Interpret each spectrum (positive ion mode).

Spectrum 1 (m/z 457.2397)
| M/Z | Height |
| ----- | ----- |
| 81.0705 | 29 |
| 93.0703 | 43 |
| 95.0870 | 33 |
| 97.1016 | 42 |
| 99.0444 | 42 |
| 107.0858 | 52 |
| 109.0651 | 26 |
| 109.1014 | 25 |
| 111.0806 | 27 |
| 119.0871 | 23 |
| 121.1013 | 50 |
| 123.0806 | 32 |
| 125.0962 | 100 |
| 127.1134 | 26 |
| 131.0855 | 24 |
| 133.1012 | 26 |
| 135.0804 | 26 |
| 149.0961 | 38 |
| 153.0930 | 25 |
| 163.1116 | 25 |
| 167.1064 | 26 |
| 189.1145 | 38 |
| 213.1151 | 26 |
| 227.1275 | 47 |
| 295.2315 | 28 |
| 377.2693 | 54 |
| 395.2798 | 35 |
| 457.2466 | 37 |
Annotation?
Best ion formula, uncertain: C21H38NaO9+. This ion alone may not settle the call. (p = 0.53). RT = 4.2 min

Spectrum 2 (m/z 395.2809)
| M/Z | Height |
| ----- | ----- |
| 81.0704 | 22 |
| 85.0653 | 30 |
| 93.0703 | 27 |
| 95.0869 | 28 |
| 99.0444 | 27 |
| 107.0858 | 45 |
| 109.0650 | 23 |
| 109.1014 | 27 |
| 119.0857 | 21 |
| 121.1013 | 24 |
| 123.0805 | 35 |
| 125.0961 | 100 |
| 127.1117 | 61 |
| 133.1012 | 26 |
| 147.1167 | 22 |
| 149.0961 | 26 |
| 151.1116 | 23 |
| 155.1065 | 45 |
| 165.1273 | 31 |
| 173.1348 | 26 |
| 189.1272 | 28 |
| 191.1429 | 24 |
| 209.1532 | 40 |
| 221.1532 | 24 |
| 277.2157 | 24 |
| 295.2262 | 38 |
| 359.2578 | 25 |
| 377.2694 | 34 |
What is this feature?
Small ions: 155.1065 C9H15O2+, 127.1117 C8H15O+, 107.0858 C8H11+. No formula scored well. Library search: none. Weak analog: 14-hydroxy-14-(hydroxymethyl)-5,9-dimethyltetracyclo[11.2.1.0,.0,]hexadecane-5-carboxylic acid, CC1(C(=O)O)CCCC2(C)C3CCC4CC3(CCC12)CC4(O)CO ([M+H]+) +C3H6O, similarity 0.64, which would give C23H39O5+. RT = 4.2 min

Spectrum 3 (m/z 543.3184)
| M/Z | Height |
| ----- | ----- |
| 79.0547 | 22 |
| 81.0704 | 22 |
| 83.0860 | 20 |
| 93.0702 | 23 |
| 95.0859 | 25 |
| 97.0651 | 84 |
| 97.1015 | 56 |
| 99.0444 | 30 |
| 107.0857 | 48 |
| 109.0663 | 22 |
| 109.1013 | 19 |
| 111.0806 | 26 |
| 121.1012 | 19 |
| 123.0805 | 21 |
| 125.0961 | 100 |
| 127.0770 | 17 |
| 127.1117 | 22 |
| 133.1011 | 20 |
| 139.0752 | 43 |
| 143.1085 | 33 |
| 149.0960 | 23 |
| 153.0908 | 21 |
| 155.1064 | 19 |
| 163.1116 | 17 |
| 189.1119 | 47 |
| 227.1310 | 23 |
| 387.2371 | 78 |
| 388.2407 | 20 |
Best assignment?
Small ions: 107.0857 C8H11+, 97.1015 C7H13+, 97.0651 C6H9O+. Ranked ion formulas (unconfirmed): C27H48N2O7P+ (91% of fragment height); C28H47O10+ (87% of fragment height). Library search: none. RT = 4.2 min

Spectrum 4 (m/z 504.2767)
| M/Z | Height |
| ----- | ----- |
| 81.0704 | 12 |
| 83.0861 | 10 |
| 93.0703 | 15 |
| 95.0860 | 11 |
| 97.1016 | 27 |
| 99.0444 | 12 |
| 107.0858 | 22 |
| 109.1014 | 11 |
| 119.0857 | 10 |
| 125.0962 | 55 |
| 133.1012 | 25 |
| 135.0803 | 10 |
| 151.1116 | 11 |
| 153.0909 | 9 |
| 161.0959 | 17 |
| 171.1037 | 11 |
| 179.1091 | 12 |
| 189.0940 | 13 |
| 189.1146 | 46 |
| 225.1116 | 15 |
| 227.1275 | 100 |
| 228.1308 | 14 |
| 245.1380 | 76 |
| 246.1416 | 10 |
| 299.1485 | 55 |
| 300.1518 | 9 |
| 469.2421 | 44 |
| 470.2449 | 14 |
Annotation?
Small ions: 107.0858 C8H11+, 97.1016 C7H13+, 93.0703 C7H9+. No formula scored well. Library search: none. RT = 4.2 min

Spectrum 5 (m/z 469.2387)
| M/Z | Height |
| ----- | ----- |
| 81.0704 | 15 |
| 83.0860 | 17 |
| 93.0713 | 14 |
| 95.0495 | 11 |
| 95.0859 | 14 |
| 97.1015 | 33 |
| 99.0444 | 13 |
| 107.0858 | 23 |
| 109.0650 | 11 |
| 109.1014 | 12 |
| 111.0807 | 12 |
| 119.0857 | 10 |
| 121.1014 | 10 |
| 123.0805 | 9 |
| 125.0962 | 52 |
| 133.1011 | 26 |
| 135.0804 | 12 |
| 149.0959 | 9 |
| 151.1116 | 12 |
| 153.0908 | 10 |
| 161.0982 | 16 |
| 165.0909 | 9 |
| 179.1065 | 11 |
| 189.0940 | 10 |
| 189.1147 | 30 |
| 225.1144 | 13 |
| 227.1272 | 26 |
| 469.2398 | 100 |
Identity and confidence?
C22H38NaO9+; most likely C22H38O9 as [M+Na]+. No structure assigned. This scan alone may not settle the call. (p = 0.82). RT = 4.2 min

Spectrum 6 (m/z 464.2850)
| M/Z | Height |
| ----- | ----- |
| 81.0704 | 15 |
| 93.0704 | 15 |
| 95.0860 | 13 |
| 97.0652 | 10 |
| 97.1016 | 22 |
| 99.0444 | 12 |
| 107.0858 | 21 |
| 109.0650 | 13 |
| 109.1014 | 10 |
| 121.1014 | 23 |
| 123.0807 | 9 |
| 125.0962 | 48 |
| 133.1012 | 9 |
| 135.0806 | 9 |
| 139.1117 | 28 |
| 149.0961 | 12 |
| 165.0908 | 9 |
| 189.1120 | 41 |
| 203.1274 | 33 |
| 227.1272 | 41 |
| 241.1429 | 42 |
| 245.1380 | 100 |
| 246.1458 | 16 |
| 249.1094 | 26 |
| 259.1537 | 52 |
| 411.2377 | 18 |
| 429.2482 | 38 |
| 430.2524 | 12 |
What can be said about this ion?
Mass differences fit H2O + NH3 to 429.2482. Fragments: 259.1537 C13H23O5+, 245.1380 C12H21O5+, 241.1429 C13H21O4+. Best ion formula, uncertain: C22H42NO9+. RT = 4.2 min

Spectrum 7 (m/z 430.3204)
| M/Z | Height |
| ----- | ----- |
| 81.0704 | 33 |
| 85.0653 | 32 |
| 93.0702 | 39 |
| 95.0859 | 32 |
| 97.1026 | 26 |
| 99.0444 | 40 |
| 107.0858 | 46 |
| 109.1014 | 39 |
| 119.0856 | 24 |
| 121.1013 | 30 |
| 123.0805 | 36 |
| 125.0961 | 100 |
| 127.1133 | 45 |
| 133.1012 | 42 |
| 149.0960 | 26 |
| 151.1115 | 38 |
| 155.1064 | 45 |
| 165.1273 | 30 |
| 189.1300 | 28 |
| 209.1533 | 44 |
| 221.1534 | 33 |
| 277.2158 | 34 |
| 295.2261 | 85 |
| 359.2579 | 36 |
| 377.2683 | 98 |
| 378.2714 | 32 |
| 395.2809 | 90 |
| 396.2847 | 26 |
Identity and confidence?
Small ions: 107.0858 C8H11+, 99.0444 C5H7O2+, 93.0702 C7H9+. No formula scored well. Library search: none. RT = 4.2 min

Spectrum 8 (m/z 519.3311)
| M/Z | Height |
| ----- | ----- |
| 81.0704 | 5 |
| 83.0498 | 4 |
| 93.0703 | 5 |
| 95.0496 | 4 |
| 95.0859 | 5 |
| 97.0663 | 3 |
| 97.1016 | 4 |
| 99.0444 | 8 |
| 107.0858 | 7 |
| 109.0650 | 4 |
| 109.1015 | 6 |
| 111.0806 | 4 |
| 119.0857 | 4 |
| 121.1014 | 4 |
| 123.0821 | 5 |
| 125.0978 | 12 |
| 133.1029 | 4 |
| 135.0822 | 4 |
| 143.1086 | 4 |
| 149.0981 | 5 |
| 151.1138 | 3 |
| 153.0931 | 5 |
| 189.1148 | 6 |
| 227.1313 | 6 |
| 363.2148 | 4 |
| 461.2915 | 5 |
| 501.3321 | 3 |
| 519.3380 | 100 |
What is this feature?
Small ions: 109.1015 C8H13+, 107.0858 C8H11+, 99.0444 C5H7O2+. No formula scored well. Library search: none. RT = 4.2 min

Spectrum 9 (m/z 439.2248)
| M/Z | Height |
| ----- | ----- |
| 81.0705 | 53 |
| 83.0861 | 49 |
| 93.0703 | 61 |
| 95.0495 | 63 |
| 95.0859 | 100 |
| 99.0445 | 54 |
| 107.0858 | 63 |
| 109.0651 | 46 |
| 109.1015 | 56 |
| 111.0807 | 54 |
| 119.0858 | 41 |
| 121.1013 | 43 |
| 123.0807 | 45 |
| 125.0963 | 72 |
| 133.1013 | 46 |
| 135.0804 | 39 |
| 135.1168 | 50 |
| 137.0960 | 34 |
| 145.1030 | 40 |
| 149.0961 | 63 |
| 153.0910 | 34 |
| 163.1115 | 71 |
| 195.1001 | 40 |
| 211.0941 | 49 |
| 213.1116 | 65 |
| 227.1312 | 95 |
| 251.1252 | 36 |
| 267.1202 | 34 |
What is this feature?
Small ions: 107.0858 C8H11+, 95.0859 C7H11+, 95.0495 C6H7O+. No formula scored well. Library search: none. RT = 4.2 min

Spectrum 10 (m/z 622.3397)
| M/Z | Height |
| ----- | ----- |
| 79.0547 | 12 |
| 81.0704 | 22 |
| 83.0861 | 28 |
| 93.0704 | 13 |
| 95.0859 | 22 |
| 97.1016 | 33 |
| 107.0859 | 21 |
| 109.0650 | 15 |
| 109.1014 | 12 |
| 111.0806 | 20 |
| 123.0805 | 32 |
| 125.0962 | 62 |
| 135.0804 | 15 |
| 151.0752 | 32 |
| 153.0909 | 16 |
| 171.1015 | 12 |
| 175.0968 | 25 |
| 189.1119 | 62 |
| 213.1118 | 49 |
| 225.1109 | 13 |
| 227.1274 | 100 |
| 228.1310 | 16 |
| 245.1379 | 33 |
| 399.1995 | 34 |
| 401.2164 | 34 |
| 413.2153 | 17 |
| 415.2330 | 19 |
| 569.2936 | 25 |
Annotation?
Small ions: 97.1016 C7H13+, 95.0859 C7H11+, 83.0861 C6H11+. No formula scored well. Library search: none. RT = 4.2 min

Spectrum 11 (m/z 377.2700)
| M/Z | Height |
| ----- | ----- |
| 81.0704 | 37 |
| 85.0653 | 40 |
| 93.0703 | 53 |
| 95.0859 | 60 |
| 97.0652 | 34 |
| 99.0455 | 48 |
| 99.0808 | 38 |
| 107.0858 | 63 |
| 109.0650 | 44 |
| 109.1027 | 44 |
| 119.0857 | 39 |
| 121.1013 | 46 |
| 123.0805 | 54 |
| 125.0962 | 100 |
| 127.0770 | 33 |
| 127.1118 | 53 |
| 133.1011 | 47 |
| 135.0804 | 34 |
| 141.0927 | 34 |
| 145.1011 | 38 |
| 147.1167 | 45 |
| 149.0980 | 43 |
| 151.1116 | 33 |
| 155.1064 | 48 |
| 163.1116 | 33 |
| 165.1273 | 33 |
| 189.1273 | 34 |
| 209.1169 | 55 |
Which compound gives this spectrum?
Best ion formula, uncertain: C23H37O4+. This scan alone may not settle the call. (p = 0.63). RT = 4.2 min

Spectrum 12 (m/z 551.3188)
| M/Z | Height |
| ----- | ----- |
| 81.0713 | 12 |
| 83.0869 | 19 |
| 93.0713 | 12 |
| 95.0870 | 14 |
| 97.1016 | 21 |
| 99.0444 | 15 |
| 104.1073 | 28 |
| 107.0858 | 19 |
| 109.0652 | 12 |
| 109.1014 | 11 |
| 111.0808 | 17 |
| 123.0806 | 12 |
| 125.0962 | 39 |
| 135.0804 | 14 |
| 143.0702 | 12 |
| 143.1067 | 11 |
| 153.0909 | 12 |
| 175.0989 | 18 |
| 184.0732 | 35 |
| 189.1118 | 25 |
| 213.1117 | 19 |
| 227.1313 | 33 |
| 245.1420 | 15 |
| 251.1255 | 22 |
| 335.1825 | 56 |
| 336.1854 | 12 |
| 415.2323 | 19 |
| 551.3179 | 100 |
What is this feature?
Small ions: 107.0858 C8H11+, 104.1073 C5H14NO+, 97.1016 C7H13+. Often a marker: 104.1073 (choline); isomers are possible. No formula scored well. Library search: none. RT = 4.3 min

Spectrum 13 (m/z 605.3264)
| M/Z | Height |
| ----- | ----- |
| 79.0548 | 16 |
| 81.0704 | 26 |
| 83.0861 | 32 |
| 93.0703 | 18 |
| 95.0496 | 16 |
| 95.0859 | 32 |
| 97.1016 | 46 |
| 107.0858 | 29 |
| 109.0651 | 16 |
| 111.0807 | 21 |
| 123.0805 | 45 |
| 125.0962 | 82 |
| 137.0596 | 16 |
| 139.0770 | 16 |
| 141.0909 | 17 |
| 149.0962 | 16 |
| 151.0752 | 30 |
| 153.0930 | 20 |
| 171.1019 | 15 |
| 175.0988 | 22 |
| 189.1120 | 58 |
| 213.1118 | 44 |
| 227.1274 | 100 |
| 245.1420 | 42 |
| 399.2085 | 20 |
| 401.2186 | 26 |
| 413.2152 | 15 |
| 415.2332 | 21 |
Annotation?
Best ion formula, uncertain: C28H49N2O12+. This ion alone may not settle the call. (p = 0.54). RT = 4.3 min

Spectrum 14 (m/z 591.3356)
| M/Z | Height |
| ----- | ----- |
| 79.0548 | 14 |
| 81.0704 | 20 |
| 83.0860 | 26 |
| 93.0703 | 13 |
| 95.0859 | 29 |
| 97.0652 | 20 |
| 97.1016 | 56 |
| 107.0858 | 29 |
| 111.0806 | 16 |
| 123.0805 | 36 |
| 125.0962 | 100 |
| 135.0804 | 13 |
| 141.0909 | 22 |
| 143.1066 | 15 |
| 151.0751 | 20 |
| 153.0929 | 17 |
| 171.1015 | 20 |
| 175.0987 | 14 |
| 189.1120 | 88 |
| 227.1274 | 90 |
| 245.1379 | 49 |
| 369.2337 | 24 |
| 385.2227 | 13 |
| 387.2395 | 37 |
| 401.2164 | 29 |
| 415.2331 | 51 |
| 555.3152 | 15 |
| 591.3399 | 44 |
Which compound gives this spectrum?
Mass differences fit 2 H2O to 555.3152. Best ion formula, uncertain: C29H51O12+. This ion alone may not settle the call. (p = 0.64). RT = 4.3 min

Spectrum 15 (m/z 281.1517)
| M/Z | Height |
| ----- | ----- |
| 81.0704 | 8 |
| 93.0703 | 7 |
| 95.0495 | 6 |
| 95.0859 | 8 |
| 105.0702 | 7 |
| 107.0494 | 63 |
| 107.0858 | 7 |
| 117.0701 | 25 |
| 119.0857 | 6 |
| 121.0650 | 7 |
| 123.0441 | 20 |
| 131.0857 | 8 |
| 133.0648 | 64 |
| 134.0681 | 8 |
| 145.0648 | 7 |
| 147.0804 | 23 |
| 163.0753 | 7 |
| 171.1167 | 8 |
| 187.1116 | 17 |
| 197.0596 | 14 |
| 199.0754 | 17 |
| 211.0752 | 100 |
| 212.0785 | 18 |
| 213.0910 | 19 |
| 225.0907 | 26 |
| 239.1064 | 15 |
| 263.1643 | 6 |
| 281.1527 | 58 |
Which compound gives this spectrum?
Assigned ions: 225.0907 C15H13O2+, 211.0752 C14H11O2+, 133.0648 C9H9O+, 107.0494 C7H7O+. C19H21O2+; most likely C19H20O2 as [M+H]+. No structure assigned. (p = 0.85). RT = 4.3 min.
Possible structures for C19H20O2 [M+H]+ (probability): Oc1ccc2cc1Oc1ccc(cc1)CCCC=CCC2: 0.46; other: 0.54

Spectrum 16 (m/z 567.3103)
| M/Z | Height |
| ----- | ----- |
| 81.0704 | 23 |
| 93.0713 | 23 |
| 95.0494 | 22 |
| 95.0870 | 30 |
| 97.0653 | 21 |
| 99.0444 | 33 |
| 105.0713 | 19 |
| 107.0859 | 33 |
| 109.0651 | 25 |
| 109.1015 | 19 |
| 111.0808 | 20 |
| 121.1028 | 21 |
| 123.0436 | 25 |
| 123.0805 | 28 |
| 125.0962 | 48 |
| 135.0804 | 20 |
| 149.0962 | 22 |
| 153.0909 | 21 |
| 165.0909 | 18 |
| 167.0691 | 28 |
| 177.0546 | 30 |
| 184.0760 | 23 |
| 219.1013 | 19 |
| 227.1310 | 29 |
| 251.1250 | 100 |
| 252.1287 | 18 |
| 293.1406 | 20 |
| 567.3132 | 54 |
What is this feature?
Small ions: 109.0651 C7H9O+, 107.0859 C8H11+, 99.0444 C5H7O2+. No formula scored well. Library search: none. RT = 4.3 min

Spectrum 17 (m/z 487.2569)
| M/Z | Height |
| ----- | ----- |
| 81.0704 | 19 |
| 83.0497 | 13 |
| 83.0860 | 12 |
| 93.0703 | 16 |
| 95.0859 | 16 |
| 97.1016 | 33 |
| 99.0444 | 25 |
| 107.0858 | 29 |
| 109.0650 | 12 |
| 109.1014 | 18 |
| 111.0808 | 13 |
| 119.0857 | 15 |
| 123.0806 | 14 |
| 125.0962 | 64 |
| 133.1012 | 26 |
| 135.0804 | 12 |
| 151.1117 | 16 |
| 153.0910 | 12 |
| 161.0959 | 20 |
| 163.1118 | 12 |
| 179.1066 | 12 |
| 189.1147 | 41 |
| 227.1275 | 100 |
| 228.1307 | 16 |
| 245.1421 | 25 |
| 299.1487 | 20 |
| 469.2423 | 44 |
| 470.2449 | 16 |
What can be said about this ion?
Small ions: 107.0858 C8H11+, 99.0444 C5H7O2+, 97.1016 C7H13+. No formula scored well. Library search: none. RT = 4.3 min

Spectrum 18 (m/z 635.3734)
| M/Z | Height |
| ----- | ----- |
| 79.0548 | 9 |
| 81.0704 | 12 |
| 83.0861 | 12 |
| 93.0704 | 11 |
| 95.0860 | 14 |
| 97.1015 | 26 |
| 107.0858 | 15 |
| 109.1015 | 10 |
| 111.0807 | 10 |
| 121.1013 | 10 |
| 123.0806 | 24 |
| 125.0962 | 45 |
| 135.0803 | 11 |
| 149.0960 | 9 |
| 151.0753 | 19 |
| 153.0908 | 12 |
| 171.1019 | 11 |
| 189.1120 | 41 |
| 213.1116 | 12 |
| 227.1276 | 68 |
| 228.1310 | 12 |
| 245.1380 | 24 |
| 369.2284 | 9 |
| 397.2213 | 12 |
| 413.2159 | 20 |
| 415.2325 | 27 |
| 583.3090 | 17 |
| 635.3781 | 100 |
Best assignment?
Small ions: 107.0858 C8H11+, 97.1015 C7H13+, 95.0860 C7H11+. No formula scored well. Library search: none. RT = 4.3 min

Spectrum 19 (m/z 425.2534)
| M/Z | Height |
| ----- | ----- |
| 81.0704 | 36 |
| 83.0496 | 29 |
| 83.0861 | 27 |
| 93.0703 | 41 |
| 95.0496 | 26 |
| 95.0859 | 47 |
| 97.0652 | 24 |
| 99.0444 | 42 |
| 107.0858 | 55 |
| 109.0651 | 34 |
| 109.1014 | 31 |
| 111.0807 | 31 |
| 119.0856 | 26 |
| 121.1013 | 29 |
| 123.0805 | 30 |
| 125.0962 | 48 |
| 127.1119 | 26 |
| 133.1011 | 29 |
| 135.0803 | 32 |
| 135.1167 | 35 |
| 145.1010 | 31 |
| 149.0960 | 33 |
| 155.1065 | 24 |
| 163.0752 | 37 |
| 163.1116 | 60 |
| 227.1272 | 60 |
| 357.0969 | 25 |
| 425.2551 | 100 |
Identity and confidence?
Best ion formula, uncertain: C23H37O7+. This scan alone may not settle the call. (p = 0.79). RT = 4.3 min

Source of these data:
Listed for the study as a whole: Homo sapiens, environmental samples
Acquired on: Orbitrap (Q-Exactive)
Preparation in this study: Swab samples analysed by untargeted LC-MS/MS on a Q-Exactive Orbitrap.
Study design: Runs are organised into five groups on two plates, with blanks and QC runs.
Material: swab
Accession: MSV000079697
